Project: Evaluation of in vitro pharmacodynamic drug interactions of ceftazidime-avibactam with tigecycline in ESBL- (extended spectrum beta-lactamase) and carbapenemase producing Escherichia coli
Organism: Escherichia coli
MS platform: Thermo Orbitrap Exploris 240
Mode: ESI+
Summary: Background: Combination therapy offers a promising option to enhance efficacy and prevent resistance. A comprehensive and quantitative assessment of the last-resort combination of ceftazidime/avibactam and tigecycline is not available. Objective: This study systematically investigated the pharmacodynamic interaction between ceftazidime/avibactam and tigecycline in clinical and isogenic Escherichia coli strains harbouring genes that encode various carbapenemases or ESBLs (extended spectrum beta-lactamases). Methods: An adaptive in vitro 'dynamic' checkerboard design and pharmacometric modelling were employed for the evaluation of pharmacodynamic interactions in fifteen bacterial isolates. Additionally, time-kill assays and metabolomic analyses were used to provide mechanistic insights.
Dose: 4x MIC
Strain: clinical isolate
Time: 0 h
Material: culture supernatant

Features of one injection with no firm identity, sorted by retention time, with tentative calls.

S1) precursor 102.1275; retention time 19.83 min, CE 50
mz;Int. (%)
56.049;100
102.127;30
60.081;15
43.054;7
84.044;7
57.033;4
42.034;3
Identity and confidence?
Fragments: 60.081 C3H10N+, 43.054 C3H7+. Likely formula C6H15N ([M+H]+, ion C6H16N+). The spectrum may be mixed.

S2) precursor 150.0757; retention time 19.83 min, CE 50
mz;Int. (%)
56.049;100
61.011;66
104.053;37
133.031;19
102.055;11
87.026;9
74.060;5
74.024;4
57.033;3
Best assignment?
Likely formula C5H11NO4 ([M+H]+, ion C5H12NO4+). Some main peaks are unassigned, so the spectrum may be mixed. The spectrum may be mixed.

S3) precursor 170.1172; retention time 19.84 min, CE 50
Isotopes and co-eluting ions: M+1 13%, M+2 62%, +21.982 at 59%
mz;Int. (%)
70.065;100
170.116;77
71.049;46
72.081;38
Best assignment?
Fragment formulas: 72.081 C4H10N+, 71.049 C4H7O+, 70.065 C4H8N+. Likely formula C9H15NO2 ([M+H]+, ion C9H16NO2+).
